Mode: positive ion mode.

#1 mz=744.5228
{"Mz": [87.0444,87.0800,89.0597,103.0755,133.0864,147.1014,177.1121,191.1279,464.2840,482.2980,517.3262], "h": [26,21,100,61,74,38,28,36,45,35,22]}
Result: Formula candidates: C40H74NO11+ (score 0.18, explains 100%). Fragments with one fitting formula: 89.0597 C4H9O2+, 87.0444 C4H7O2+. Commonly read as 89.0597 (polyethylene glycol unit), though other structures fit. The spectrum may be mixed. RT = 3.3 min Energy setting: 20.

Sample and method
Organism or sample type: Homo sapiens
MS platform: Bruker Impact II QqTOF
Material: serum
Method: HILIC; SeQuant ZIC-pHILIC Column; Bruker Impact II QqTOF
Clinical group: decompensated NAFLD-related cirrhosis
Sample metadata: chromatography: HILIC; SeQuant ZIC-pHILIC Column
Project: Cirrhosis-related metabolomics study
Repository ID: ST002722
